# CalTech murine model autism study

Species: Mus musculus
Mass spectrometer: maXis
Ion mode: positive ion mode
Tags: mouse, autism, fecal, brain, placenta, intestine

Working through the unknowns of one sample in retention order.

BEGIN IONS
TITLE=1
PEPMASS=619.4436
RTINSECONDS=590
173.078 8
184.075 30 C12H10NO+
185.074 4
245.939 5
273.065 4
439.344 15
477.367 4 C26H54O5P+ (C6H10N2O2 lost)
603.377 4
616.493 5
619.438 100 C32H64N2O7P+ (precursor)
END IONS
Ion formula probably C32H64N2O7P+.

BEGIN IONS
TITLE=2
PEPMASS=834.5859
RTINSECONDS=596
124.997 2
184.073 100 C5H15NO4P+
185.077 4
814.555 4
816.570 4
817.586 3
830.553 4
831.545 4
832.576 5
834.590 25 C44H85NO11P+ (precursor)
END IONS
Probably PC 36:2;O3, C44H84NO11P, as [M+H]+.

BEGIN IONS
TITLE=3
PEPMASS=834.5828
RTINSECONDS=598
125.000 3
184.073 100 C5H15NO4P+
185.076 6
577.516 7 C37H69O4+
578.532 4
816.566 3
830.553 5
831.554 6
832.570 8
834.587 29 C44H85NO11P+ (precursor)
END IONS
Probably PC 36:2;O3, C44H84NO11P, as [M+H]+.

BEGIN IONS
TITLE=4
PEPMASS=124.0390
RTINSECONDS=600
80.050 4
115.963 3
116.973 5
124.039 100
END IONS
Ion formula probably C6H6NO2+.

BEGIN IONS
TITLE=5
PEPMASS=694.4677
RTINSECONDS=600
86.094 3
125.000 3
184.074 100 C5H15NO4P+
185.076 7
186.077 2
439.341 7 C26H47O5+
692.365 2
692.449 2
692.528 2
694.467 46 C35H69NO10P+ (precursor)
END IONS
Probably PC 27:1;O2, C35H68NO10P, as [M+H]+.

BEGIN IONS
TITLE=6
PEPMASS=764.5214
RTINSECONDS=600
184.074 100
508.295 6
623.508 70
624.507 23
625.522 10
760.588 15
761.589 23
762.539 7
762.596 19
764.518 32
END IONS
The ion is C43H75NO8P+.

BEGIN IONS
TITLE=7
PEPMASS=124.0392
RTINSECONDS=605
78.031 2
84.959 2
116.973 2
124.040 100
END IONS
Ion formula probably C6H6NO2+. A better scan would help confirm this.

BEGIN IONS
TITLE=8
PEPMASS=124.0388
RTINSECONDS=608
80.048 2 C5H6N+ (CO2 lost)
83.057 2
124.038 100 C6H6NO2+ (precursor)
END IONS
Likely formula C6H5NO2 ([M+H]+, ion C6H6NO2+). A better scan would help confirm this.
Chance of each structure for C6H5NO2 [M+H]+: nicotinic acid, O=C(O)c1cccnc1 (26%) | Isonicotinic acid, O=C(O)c1ccncc1 (3%) | other (71%)

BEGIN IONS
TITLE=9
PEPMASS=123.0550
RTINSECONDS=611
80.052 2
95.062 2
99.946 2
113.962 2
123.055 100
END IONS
The ion is C6H7N2O+. A better scan would help confirm this.

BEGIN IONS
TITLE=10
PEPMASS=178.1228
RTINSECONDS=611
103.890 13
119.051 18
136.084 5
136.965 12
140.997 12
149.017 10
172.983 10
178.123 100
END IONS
The ion is C11H16NO+. A better scan would help confirm this.

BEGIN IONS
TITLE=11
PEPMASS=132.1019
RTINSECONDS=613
86.097 93 C5H12N+ (CH2O2 lost)
86.969 3
87.101 11
89.002 13
100.007 6
121.023 4
121.971 6
127.054 5
132.102 100 C6H14NO2+ (precursor)
END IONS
[M+H]+ of C6H13NO2; a weak lead is Leucine, CC(C)CC(N)C(=O)O or something close to it. A better scan would help confirm this.
Chance of each structure for C6H13NO2 [M+H]+: Leucine, CC(C)CC(N)C(=O)O (56%) | Isoleucine, CCC(C)C(N)C(=O)O (4%) | other (40%)

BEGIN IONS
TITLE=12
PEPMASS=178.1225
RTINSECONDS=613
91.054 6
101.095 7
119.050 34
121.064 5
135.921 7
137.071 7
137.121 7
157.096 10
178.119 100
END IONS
Losses from the precursor: C3H9N to 119.050. Tentative formulas, best first: C11H16NO+ (54% of fragment height). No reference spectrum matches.

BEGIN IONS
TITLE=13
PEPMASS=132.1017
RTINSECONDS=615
78.997 4
86.097 86 C5H12N+ (CH2O2 lost)
93.001 11
106.019 11
111.022 21
114.093 8
115.962 3
132.102 100 C6H14NO2+ (precursor)
END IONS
Likely formula C6H13NO2 ([M+H]+, ion C6H14NO2+). Likely class: Carboxylic acids and derivatives. A better scan would help confirm this.
Chance of each structure for C6H13NO2 [M+H]+: Leucine, CC(C)CC(N)C(=O)O (38%) | Isoleucine, CCC(C)C(N)C(=O)O (8%) | other (54%)

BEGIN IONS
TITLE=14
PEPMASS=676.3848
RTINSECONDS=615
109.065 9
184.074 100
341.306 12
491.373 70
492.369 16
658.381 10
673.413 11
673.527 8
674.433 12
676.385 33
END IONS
Tentative formulas, best first: C40H54NO8+ (68% of fragment height). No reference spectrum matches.

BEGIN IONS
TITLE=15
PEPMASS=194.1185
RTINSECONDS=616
133.079 8
135.044 29 C8H7O2+ (C3H9N lost)
149.016 9
151.099 8
152.989 8
154.965 10
194.117 100 C11H16NO2+ (precursor)
END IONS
Likely formula C11H15NO2 ([M+H]+, ion C11H16NO2+). A better scan would help confirm this.

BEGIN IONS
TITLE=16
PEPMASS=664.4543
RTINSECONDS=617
184.073 100 C5H15NO4P+
185.073 7
477.348 2
481.393 5
503.370 5 C31H51O5+ (C3H16NO4P lost)
527.367 4 C26H56O8P+ (C8H11NO lost)
576.582 2
661.407 2
662.444 2
664.455 50 C34H67NO9P+ (precursor)
END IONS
Likely formula C34H66NO9P ([M+H]+, ion C34H67NO9P+). Likely class: Glycerophospholipids.

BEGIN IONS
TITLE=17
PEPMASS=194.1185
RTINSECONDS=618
135.043 13 C8H7O2+ (C3H9N lost)
172.976 9
178.014 4
194.117 100 C11H16NO2+ (precursor)
END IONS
Ion formula probably C11H16NO2+. A better scan would help confirm this.

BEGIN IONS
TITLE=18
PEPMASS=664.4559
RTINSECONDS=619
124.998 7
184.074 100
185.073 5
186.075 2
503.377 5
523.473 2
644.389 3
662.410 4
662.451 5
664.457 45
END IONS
Likely formula C34H66NO9P ([M+H]+, ion C34H67NO9P+). Likely class: Glycerophospholipids.

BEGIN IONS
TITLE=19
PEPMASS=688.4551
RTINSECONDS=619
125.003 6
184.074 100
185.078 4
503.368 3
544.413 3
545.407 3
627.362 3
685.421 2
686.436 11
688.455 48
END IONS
Ion formula probably C36H67NO9P+. A better scan would help confirm this.

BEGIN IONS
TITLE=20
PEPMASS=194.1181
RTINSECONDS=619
89.060 15
135.045 43 C8H7O2+ (C3H9N lost)
136.107 9
176.080 9
194.117 100 C11H16NO2+ (precursor)
END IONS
Ion formula probably C11H16NO2+.

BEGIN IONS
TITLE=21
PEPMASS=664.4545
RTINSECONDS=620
125.000 7 C2H6O4P+
163.118 3
184.074 100
481.390 6 C29H53O5+ (C5H14NO4P lost)
503.374 4
504.377 3
523.483 4
661.419 6
662.403 3
664.457 37 C34H67NO9P+ (precursor)
END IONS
Likely formula C34H66NO9P ([M+H]+, ion C34H67NO9P+). Likely class: Glycerophospholipids.

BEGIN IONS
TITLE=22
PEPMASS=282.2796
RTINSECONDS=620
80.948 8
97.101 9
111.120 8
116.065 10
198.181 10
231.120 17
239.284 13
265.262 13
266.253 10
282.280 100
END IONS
The ion is C18H36NO+. A better scan would help confirm this.

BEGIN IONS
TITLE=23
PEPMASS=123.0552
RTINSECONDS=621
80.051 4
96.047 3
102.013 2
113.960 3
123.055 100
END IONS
Likely formula C6H6N2O ([M+H]+, ion C6H7N2O+).

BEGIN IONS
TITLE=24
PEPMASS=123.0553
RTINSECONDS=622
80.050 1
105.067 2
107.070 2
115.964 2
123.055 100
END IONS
Ion formula probably C6H7N2O+.

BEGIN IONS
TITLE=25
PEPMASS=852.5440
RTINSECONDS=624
125.000 3
184.074 100 C5H15NO4P+
185.078 4
341.309 3
807.995 3
834.527 3
849.553 4
850.525 4
850.578 4
852.541 25 C46H79NO11P+ (precursor)
END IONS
Ion formula probably C46H79NO11P+. Likely class: Glycerophospholipids.

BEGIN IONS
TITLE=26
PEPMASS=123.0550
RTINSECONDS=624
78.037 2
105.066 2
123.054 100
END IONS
Ion formula probably C6H7N2O+. A better scan would help confirm this.

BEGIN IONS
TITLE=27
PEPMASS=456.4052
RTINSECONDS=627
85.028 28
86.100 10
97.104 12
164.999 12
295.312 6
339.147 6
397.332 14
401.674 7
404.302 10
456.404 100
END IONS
Ion formula probably C27H54NO4+.

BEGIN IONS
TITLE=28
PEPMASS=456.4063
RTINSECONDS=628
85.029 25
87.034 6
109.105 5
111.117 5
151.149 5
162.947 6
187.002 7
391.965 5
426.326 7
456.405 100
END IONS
Ion formula probably C27H54NO4+. A better scan would help confirm this.

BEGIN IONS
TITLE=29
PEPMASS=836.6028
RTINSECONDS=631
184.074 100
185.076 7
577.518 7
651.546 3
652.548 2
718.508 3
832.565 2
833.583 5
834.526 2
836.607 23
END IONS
Tentatively the lipid PC 40:6 (C48H84NO8P, [M+H]+). What was isolated is the M+2 isotope of that ion.

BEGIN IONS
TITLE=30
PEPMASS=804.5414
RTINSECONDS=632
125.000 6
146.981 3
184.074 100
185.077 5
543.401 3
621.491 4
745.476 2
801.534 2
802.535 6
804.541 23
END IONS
Ion formula probably C44H78NNaO8P+. What was isolated is the M+2 isotope of that ion.

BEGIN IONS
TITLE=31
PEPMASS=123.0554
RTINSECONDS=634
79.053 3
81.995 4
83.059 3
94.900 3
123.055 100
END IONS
The ion is C6H7N2O+. A better scan would help confirm this.

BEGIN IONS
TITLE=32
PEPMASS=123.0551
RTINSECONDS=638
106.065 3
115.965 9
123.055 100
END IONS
Ion formula probably C6H7N2O+. A better scan would help confirm this.

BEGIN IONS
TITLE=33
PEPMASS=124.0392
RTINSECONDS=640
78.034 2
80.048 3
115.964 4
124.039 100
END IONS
Ion formula probably C6H6NO2+. A better scan would help confirm this.

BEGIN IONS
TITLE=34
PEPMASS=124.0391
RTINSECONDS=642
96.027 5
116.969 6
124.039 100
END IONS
Ion formula probably C6H6NO2+. A better scan would help confirm this.
